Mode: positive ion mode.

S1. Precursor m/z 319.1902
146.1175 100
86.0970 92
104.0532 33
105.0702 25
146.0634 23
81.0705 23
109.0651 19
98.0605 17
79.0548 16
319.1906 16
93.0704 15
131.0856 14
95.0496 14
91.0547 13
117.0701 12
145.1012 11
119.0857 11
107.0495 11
Low-mass fragments fit 146.1175 C7H16NO2+, 145.1012 C11H13+, 131.0856 C10H11+, 119.0857 C9H11+, 117.0701 C9H9+, 109.0651 C7H9O+, 107.0495 C7H7O+, 105.0702 C8H9+, 98.0605 C5H8NO+, 95.0496 C6H7O+, 93.0704 C7H9+, 91.0547 C7H7+, 86.0970 C5H12N+. RT 6.4 min.

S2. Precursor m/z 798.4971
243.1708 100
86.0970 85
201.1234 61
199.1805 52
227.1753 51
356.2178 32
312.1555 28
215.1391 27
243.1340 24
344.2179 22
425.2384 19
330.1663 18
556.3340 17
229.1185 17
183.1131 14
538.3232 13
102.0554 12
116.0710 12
Low-mass fragments fit 116.0710 C5H10NO2+, 102.0554 C4H8NO2+, 86.0970 C5H12N+. RT 6.6 min.

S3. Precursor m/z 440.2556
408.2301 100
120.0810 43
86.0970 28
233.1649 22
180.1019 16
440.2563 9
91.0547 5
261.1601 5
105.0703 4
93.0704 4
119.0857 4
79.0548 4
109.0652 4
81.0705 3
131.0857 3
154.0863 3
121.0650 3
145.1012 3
Precursor loses CH4O to 408.2301. Ranked ion formulas (unconfirmed): C23H39NO5P+, score 0.60. The first would be C23H38NO5P as [M+H]+. Under C23H39NO5P+: fragment formulas: 408.2301 C22H35NO4P+, 180.1019 C10H14NO2+, 120.0810 C8H10N+, 105.0703 C8H9+, 93.0704 C7H9+, 91.0547 C7H7+, 86.0970 C5H12N+. RT 6.8 min.

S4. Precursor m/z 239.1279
221.1534 100
139.0753 93 C8H11O2+
109.1015 90 C8H13+
165.0910 43 C10H13O2+ (C3H6O2 lost)
179.1066 41 C11H15O2+ (C2H4O2 lost)
161.0961 37 C11H13O+ (C2H6O3 lost)
95.0860 35 C7H11+
189.1273 34
137.0961 31 C9H13O+
239.1270 30 precursor
203.1430 29
221.1189 26
125.0962 26 C8H13O+
85.0290 24 C4H5O2+
119.0857 23 C9H11+
147.1168 22 C11H15+ (C2H4O4 lost)
107.0859 21 C8H11+
125.0599 20 C7H9O2+
Ion formula C13H19O4+; adduct and structure open. Estimated probability 1.00. RT 6.5 min.

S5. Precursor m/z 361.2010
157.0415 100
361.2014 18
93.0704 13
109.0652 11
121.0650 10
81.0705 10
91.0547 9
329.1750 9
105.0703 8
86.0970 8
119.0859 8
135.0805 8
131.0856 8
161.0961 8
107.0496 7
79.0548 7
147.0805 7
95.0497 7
Ion formula C21H29O5+; adduct and structure open. Much of the strong signal is not assigned to this ion. RT 6.9 min.

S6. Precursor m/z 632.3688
86.0970 100 C5H12N+
213.1597 91 C11H21N2O2+
185.1648 86 C10H21N2O+
271.1648 69 C13H23N2O4+
275.1058 62 C11H19N2O4S+
247.1110 59 C10H19N2O3S+
116.0709 44 C5H10NO2+
104.0532 37 C4H10NS+
257.1494 30 C12H21N2O4+
202.0895 27 C9H16NO2S+
277.1548 25 C15H21N2O3+
229.1546 23 C11H21N2O3+
211.1440 22 C11H19N2O2+
344.2002 22 C16H30N3O3S+
146.1175 17 C7H16NO2+
197.1284 16 C10H17N2O2+
84.0450 15 C4H6NO+
356.2177 14 C17H30N3O5+
C29H54N5O8S+; most likely C29H53N5O8S as [M+H]+. No structure assigned. Estimated probability 0.88. RT 6.6 min.

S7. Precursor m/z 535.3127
86.0970 100 C5H12N+
120.0810 81 C8H10N+
215.1391 80 C10H19N2O3+
180.1019 71 C10H14NO2+
243.1338 61 C11H19N2O4+
116.0709 43 C5H10NO2+
293.1858 35 C16H25N2O3+
146.1176 28 C7H16NO2+
197.1286 26 C10H17N2O2+
263.1391 25 C14H19N2O3+
229.1546 25 C11H21N2O3+
291.1339 25 C15H19N2O4+
183.1131 21 C9H15N2O2+
257.1494 18 C12H21N2O4+
225.1235 17 C11H17N2O3+
186.0910 16 C12H12NO+
84.0449 16 C4H6NO+
199.1805 14 C11H23N2O+
C27H43N4O7+; most likely C27H42N4O7 as [M+H]+. No structure assigned. Estimated probability 0.82. RT 6.6 min.

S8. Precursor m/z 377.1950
377.1946 100 precursor
109.0651 14 C7H9O+
81.0705 13 C6H9+
93.0704 13 C7H9+
91.0547 12 C7H7+
79.0548 10 C6H7+
107.0495 10 C7H7O+
121.0650 10 C8H9O+
147.0805 10 C10H11O+
83.0497 10 C5H7O+
105.0702 10 C8H9+
95.0496 10 C6H7O+
101.0601 10 C5H9O2+
131.0856 9 C10H11+
119.0857 9 C9H11+
117.0702 9 C9H9+
135.0805 9 C9H11O+
107.0858 9 C8H11+
C21H29O6+; most likely C21H28O6 as [M+H]+. No structure assigned. Estimated probability 0.73. RT 7.1 min.

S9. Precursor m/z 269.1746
163.0753 100
129.0547 88 C6H9O3+
219.1377 88 C14H19O2+ (CH6O2 lost)
237.1483 61 C14H21O3+ (CH4O lost)
153.0909 31 C9H13O2+
173.0961 30 C12H13O+ (C3H12O3 lost)
131.0855 28 C10H11+
107.0858 26 C8H11+
149.0960 25 C10H13O+
145.1011 25 C11H13+
139.0753 25 C8H11O2+
219.1032 24
177.0909 24
101.0601 21 C5H9O2+
191.1429 20 C13H19O+ (C2H6O3 lost)
81.0704 20 C6H9+
95.0860 20 C7H11+
159.0804 19
Ion formula C15H25O4+; adduct and structure open. Estimated probability 0.99. RT 7.0 min.

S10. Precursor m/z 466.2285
155.0702 100 C8H11O3+
87.0446 67 C4H7O2+
259.1174 42 C12H19O6+
173.0809 35 C8H13O4+
191.0914 21 C8H15O5+
277.1281 16 C12H21O7+
105.0550 14 C4H9O3+
345.1544 11 C16H25O8+
241.1063 9
86.0970 7
363.1656 5 C16H27O9+
109.0651 4
93.0704 3
81.0704 3
121.0651 3
91.0547 3
105.0700 3
137.0597 3
Likely CC(O)CC(=O)OC(C)CC(=O)OC(C)CC(=O)OC(C)CC(=O)OC(C)CC(=O)O (C20H32O11, [M+NH4]+). Estimated probability 0.72. RT 7.2 min.
Candidates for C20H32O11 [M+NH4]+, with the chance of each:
CC(O)CC(=O)OC(C)CC(=O)OC(C)CC(=O)OC(C)CC(=O)OC(C)CC(=O)O 72%
not listed 28%

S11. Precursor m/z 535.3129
86.0970 100 C5H12N+
180.1019 69 C10H14NO2+
257.1495 60 C12H21N2O4+
229.1547 53 C11H21N2O3+
120.0810 50 C8H10N+
116.0709 44 C5H10NO2+
199.1805 22 C11H23N2O+
279.1705 21 C15H23N2O3+
197.1286 21 C10H17N2O2+
243.1338 19 C11H19N2O4+
309.1449 18 C15H21N2O5+
215.1392 18 C10H19N2O3+
305.1495 17 C16H21N2O4+
84.0450 14 C4H6NO+
227.1754 13 C12H23N2O2+
271.1652 12 C13H23N2O4+
249.1236 12 C13H17N2O3+
356.2179 11 C17H30N3O5+
C27H43N4O7+; most likely C27H42N4O7 as [M+H]+. No structure assigned. Estimated probability 0.80. RT 6.4 min.

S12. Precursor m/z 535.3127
243.1338 100 C11H19N2O4+
215.1390 97 C10H19N2O3+
180.1019 88 C10H14NO2+
120.0810 82 C8H10N+
86.0970 82 C5H12N+
263.1389 66 C14H19N2O3+
291.1338 66 C15H19N2O4+
116.0709 63 C5H10NO2+
293.1857 45 C16H25N2O3+
186.0913 42 C12H12NO+
146.1176 31 C7H16NO2+
245.1859 25 C12H25N2O3+
183.1129 25 C9H15N2O2+
229.1546 18 C11H21N2O3+
84.0450 16 C4H6NO+
197.1284 15 C10H17N2O2+
356.2177 12 C17H30N3O5+
199.1804 12 C11H23N2O+
C27H43N4O7+; most likely C27H42N4O7 as [M+H]+. No structure assigned. Estimated probability 0.82. RT 6.5 min.

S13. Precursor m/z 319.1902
105.0703 100 C8H9+
93.0704 84 C7H9+
81.0705 74 C6H9+
79.0548 70 C6H7+
91.0547 68 C7H7+
133.0649 67 C9H9O+
109.0651 65 C7H9O+
319.1913 63 precursor
131.0857 62 C10H11+
107.0859 59 C8H11+
119.0858 57 C9H11+
95.0496 56 C6H7O+
117.0701 55 C9H9+
145.1012 54 C11H13+
151.0754 52 C9H11O2+
149.0961 52 C10H13O+
143.0855 51 C11H11+
129.0699 51 C10H9+
A weak lead: FA 18:6;O2 methyl ester, C19H26O4, [M+H]+. Estimated probability 0.51. RT 7.0 min.

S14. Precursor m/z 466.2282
155.0702 100 C8H11O3+
87.0446 70 C4H7O2+
259.1174 39 C12H19O6+
173.0808 36 C8H13O4+
191.0913 18 C8H15O5+
277.1280 17 C12H21O7+
105.0550 13 C4H9O3+
241.1067 10 C12H17O5+
345.1542 9 C16H25O8+
363.1647 5 C16H27O9+
86.0970 3
Likely CC(O)CC(=O)OC(C)CC(=O)OC(C)CC(=O)OC(C)CC(=O)OC(C)CC(=O)O (C20H32O11, [M+NH4]+). Class: Carboxylic acids and derivatives. Estimated probability 0.74. RT 7.1 min.
Candidates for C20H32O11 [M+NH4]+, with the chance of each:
CC(O)CC(=O)OC(C)CC(=O)OC(C)CC(=O)OC(C)CC(=O)OC(C)CC(=O)O 74%
not listed 26%

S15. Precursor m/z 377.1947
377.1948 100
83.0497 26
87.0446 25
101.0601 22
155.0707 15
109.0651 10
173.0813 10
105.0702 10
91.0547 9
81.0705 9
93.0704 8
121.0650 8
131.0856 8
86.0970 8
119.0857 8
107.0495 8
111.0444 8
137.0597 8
Low-mass fragments fit 173.0813 C8H13O4+, 155.0707 C8H11O3+, 131.0856 C10H11+, 121.0650 C8H9O+, 119.0857 C9H11+, 111.0444 C6H7O2+, 109.0651 C7H9O+, 107.0495 C7H7O+, 105.0702 C8H9+, 101.0601 C5H9O2+, 93.0704 C7H9+, 91.0547 C7H7+, 87.0446 C4H7O2+, 86.0970 C5H12N+, 83.0497 C5H7O+, 81.0705 C6H9+. RT 6.8 min.

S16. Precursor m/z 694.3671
229.1547 100 C11H21N2O3+
86.0970 83 C5H12N+
265.1182 76 C13H17N2O4+
211.1441 72 C11H19N2O2+
136.0758 71 C8H10NO+
116.0709 68 C5H10NO2+
239.1389 48 C12H19N2O3+
386.1924 42 C17H28N3O7+
368.1817 42 C17H26N3O6+
102.0554 41 C4H8NO2+
257.1496 41 C12H21N2O4+
84.0450 34 C4H6NO+
120.0810 29 C8H10N+
293.1131 27 C14H17N2O5+
277.1549 27 C15H21N2O3+
146.1176 25 C7H16NO2+
197.1285 23 C10H17N2O2+
215.1390 15 C10H19N2O3+
C33H52N5O11+; most likely C33H51N5O11 as [M+H]+. No structure assigned. Estimated probability 0.82. RT 6.5 min.

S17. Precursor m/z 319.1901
105.0702 100 C8H9+
93.0703 93 C7H9+
81.0704 81 C6H9+
79.0548 80 C6H7+
131.0856 78 C10H11+
91.0547 78 C7H7+
319.1904 75 precursor
109.0651 71 C7H9O+
151.0753 71 C9H11O2+
107.0858 65 C8H11+
117.0701 65 C9H9+
145.1012 63 C11H13+
95.0496 62 C6H7O+
157.1011 62 C12H13+
107.0495 61 C7H7O+
133.0649 59 C9H9O+
119.0858 59 C9H11+
143.0855 55 C11H11+
A weak lead: FA 18:6;O2 methyl ester, C19H26O4, [M+H]+. Estimated probability 0.51. RT 7.1 min.

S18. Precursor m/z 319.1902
81.0705 100 C6H9+
105.0702 100 C8H9+
93.0704 93 C7H9+
79.0548 86 C6H7+
109.0651 75 C7H9O+
151.0753 72 C9H11O2+
149.0961 71 C10H13O+
91.0547 68 C7H7+
107.0859 67 C8H11+
133.0648 64 C9H9O+
107.0495 59 C7H7O+
131.0856 58 C10H11+
319.1909 55 precursor
117.0701 52 C9H9+
145.1012 50 C11H13+
95.0496 48 C6H7O+
121.1013 47 C9H13+
135.0805 43 C9H11O+
A weak lead: FA 18:6;O2 methyl ester, C19H26O4, [M+H]+. Estimated probability 0.51. RT 6.8 min.

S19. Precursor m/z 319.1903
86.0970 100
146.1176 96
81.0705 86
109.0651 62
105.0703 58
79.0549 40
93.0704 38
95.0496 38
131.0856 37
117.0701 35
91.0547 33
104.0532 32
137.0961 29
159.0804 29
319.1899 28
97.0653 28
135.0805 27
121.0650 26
Low-mass fragments fit 146.1176 C7H16NO2+, 137.0961 C9H13O+, 135.0805 C9H11O+, 131.0856 C10H11+, 121.0650 C8H9O+, 117.0701 C9H9+, 109.0651 C7H9O+, 105.0703 C8H9+, 97.0653 C6H9O+, 95.0496 C6H7O+, 93.0704 C7H9+, 91.0547 C7H7+, 86.0970 C5H12N+. RT 6.6 min.

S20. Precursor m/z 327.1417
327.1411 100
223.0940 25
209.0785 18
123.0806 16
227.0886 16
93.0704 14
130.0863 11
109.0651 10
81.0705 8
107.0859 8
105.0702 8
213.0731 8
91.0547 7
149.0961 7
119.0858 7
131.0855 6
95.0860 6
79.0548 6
Low-mass fragments fit 149.0961 C10H13O+, 131.0855 C10H11+, 130.0863 C6H12NO2+, 123.0806 C8H11O+, 119.0858 C9H11+, 109.0651 C7H9O+, 107.0859 C8H11+, 105.0702 C8H9+, 95.0860 C7H11+, 93.0704 C7H9+, 91.0547 C7H7+. RT 7.0 min.

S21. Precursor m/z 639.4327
100.1124 100 C6H14N+
210.1123 93 C11H16NO3+
639.4328 14 precursor
146.1174 8 C7H16NO2+
267.1700 6 C14H23N2O3+
170.1174 5 C9H16NO2+
373.2693 5 C19H37N2O5+
285.1805 5 C14H25N2O4+
88.0762 4
621.4213 3
98.0605 3
86.0969 3
C33H59N4O8+; most likely C33H58N4O8 as [M+H]+. No structure assigned. Estimated probability 0.84. RT 6.7 min.
Candidates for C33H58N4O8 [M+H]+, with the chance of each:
Sporidesmolide-I, CC(C)CC1N=C(O)C(C(C)C)N=C(O)C(C(C)C)OC(=O)C(CC(C)C)N(C)C(=O)C(C(C)C)N=C(O)C(C(C)C)OC1=O 9%
CC(C)CC1NC(=O)C(C(C)C)NC(=O)CC(C)COC(=O)C(CC(C)C)N(C)C(=O)C(C(C)C)NC(=O)C(C(C)C)OC1=O 7%
not listed 84%

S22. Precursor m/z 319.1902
105.0702 100 C8H9+
93.0704 82 C7H9+
79.0548 82 C6H7+
131.0856 78 C10H11+
81.0705 74 C6H9+
91.0547 74 C7H7+
319.1903 72 precursor
135.0805 71 C9H11O+
145.1012 64 C11H13+
119.0857 64 C9H11+
117.0701 62 C9H9+
107.0495 62 C7H7O+
133.0649 61 C9H9O+
107.0858 61 C8H11+
159.0804 60 C11H11O+
157.1011 59 C12H13+
143.0855 58 C11H11+
109.0651 58 C7H9O+
A weak lead: FA 18:6;O2 methyl ester, C19H26O4, [M+H]+. Estimated probability 0.51. RT 7.3 min.

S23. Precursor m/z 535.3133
86.0970 100 C5H12N+
243.1340 69 C11H19N2O4+
215.1391 57 C10H19N2O3+
180.1019 47 C10H14NO2+
120.0810 46 C8H10N+
183.1130 33 C9H15N2O2+
263.1391 26 C14H19N2O3+
146.1176 24 C7H16NO2+
293.1859 23 C16H25N2O3+
116.0709 20 C5H10NO2+
291.1341 19 C15H19N2O4+
136.0758 13 C8H10NO+
249.1597 12 C14H21N2O2+
277.1547 11 C15H21N2O3+
245.1304 11
273.1235 10 C15H17N2O3+
245.1857 9 C12H25N2O3+
186.0912 9 C12H12NO+
C27H43N4O7+; most likely C27H42N4O7 as [M+H]+. No structure assigned. Estimated probability 0.82. RT 6.7 min.

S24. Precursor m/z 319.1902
99.0808 100 C6H11O+
105.0702 87 C8H9+
79.0548 87 C6H7+
93.0703 83 C7H9+
81.0704 81 C6H9+
131.0855 77 C10H11+
91.0547 76 C7H7+
119.0857 66 C9H11+
145.1011 66 C11H13+
117.0701 62 C9H9+
319.1906 60 precursor
107.0858 60 C8H11+
133.1012 58 C10H13+
157.1011 58 C12H13+
133.0648 55 C9H9O+
107.0494 54 C7H7O+
143.0854 54 C11H11+
129.0699 53 C10H9+
A weak lead: FA 18:6;O2 methyl ester, C19H26O4, [M+H]+. Estimated probability 0.51. RT 7.2 min.

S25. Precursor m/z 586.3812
116.0709 100 C5H10NO2+
86.0970 82 C5H12N+
328.1866 74 C15H26N3O5+
229.1544 28 C11H21N2O3+
157.1336 26 C8H17N2O+
146.1176 25 C7H16NO2+
84.0450 21 C4H6NO+
215.1390 21 C10H19N2O3+
211.1441 18 C11H19N2O2+
229.1190 18 C10H17N2O4+
201.1233 18 C9H17N2O3+
185.1286 17 C9H17N2O2+
171.1491 15 C9H19N2O+
199.1442 15 C10H19N2O2+
257.1496 15 C12H21N2O4+
259.2015 12 C13H27N2O3+
239.1391 10 C12H19N2O3+
243.1341 10 C11H19N2O4+
C28H52N5O8+; most likely C28H51N5O8 as [M+H]+. No structure assigned. A better scan would help confirm this. Estimated probability 0.87. RT 6.7 min.

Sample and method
Source given for the study: environmental samples
Acquired on: Q Exactive
Sample: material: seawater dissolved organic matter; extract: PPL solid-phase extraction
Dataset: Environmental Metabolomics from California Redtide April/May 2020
